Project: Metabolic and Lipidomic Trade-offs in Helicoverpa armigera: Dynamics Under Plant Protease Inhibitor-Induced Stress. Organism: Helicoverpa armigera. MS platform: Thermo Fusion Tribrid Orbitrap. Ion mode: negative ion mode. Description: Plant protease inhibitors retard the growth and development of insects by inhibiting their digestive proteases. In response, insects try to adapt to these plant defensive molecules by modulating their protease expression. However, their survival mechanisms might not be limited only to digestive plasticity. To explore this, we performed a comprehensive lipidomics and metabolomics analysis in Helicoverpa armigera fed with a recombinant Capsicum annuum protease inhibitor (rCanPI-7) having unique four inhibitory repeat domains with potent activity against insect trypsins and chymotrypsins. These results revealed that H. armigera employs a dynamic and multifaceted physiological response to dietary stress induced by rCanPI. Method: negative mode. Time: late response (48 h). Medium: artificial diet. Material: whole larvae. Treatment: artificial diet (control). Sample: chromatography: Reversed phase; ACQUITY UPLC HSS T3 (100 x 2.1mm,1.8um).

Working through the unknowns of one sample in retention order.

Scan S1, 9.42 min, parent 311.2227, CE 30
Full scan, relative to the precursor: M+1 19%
(174.9559 100); (293.2121 77) [C18H29O3- (H2O lost)]; (146.9610 75); (311.2226 68) [precursor]; (171.1025 57) [C9H15O3-]; (211.1344 28) [C12H19O3-]; (149.0969 22) [C10H13O-]; (275.2018 13) [C18H27O2- (2 H2O lost)]; (183.1022 12) [C10H15O3-]; (171.1101 11);
(273.0518 10); (100.0588 10)
Ion formula probably C18H31O4-. May be an in-source fragment. Confidence 0.67.

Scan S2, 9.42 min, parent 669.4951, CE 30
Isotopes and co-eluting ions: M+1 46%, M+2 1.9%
(255.2331 100) [C16H31O2-]; (311.2236 45) [C18H31O4-]; (295.1718 13) [C20H23O2-]; (586.1922 11); (417.0298 11)
Ion formula probably C38H69O9-. Confidence 0.61.

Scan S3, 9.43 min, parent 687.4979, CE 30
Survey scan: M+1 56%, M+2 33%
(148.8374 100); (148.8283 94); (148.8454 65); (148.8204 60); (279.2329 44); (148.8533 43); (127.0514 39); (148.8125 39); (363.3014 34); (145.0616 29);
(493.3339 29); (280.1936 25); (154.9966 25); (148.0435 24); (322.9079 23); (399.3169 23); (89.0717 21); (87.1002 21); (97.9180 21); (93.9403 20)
No confident formula. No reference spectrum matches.

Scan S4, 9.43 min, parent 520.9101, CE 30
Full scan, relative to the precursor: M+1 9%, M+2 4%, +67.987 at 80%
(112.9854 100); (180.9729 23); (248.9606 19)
Likely inorganic or metal-containing ion. Confidence 0.80.

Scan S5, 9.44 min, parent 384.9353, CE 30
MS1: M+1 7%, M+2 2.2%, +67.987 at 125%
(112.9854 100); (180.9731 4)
Reads as salt cluster ion (C6O6F9Na2-). Confidence 0.96.

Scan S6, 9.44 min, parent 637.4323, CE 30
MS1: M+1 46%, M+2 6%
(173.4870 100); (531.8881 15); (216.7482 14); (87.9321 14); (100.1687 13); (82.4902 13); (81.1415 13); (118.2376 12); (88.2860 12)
Ion formula probably C36H61O9-. This scan alone may not settle the call. Some main peaks are unassigned, so the spectrum may be mixed.

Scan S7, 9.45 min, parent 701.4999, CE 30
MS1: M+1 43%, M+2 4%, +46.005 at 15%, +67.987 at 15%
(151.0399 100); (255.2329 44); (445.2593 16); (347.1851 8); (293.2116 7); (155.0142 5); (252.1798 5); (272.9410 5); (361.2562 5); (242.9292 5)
Candidate ion formulas, none certain: C42H69O8- (82% of fragment height). The first would be C42H70O8 as [M-H]-. Assuming C42H69O8-: fragment formulas: 445.2593 C26H37O6-, 361.2562 C26H33O-, 347.1851 C20H27O5-, 293.2116 C18H29O3-, 255.2329 C16H31O2-, 151.0399 C8H7O3-. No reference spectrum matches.

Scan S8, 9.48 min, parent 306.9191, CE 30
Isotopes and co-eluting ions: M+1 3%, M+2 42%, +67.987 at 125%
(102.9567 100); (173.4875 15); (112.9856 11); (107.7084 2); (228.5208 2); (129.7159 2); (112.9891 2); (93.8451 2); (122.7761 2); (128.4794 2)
Reads as salt cluster ion (C4O4ClF6Na2-). Confidence 0.94.

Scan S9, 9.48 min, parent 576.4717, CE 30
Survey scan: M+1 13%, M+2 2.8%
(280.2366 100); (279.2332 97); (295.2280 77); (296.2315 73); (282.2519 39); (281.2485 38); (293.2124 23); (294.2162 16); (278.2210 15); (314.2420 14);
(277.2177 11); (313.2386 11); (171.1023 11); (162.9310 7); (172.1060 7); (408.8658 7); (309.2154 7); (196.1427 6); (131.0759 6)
The ion is C36H63O5-. What was isolated is the M+1 isotope of that ion. Confidence 0.97.

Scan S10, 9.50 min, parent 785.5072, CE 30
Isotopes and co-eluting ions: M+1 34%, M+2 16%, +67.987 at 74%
(112.9854 100) [C2H2NaO4-]; (657.5006 16); (100.9332 10); (218.2630 7); (300.3327 7); (432.7494 7); (85.1023 6) [C6H13-]; (108.9550 6); (106.8606 6)
Ion formula probably C39H75N2NaO10P-. Another ion of the same compound would help confirm this. Confidence 0.67.

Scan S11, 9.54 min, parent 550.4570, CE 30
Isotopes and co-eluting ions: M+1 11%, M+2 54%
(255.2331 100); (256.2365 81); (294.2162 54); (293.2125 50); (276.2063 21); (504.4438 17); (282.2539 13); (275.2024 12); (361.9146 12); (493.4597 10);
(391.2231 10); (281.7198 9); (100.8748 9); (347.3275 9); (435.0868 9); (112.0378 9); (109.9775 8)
The ion is C34H61O5-. What was isolated is the M+1 isotope of that ion.

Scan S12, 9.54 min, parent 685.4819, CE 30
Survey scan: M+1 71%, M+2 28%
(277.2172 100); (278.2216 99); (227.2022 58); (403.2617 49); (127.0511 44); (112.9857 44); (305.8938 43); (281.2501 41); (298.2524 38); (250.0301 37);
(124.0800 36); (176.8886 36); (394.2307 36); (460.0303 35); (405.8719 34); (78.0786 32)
Ion formula probably C38H70O8P-. This scan alone may not settle the call. Some main peaks are unassigned, so the spectrum may be mixed.

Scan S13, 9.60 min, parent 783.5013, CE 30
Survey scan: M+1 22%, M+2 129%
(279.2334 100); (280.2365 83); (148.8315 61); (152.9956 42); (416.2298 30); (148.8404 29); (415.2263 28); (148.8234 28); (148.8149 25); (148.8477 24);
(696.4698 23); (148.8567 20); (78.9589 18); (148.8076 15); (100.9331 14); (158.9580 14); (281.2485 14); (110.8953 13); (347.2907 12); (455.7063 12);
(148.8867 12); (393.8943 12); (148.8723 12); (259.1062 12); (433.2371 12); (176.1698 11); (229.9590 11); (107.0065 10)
The ion is C42H73NO10P-. What was isolated is the M+1 isotope of that ion.

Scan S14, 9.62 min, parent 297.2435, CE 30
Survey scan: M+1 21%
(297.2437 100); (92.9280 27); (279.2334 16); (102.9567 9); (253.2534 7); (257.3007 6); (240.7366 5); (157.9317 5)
Ion formula probably C18H33O3-. May be an in-source fragment.

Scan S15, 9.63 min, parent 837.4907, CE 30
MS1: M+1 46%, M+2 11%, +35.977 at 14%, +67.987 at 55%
(279.2328 100) [C18H31O2-]; (769.5009 15); (152.9955 8); (725.2968 6); (628.5633 6); (301.0202 5); (799.0103 5)
Ion formula probably C43H75NaO12P-.

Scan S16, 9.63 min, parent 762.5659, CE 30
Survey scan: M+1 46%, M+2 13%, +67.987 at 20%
(313.2386 100) [C18H33O4-]; (762.5673 22) [precursor]; (466.3314 10) [C23H49NO6P-]; (201.1137 10) [C10H17O4-]; (279.2332 8) [C18H31O2-]; (576.0093 7); (357.9624 7); (108.1195 7); (549.8539 6); (404.1700 6);
(209.0765 6); (248.2041 6); (255.1148 6) [C13H20O3P-]
Ion formula probably C41H81NO9P-. Confidence 0.79.
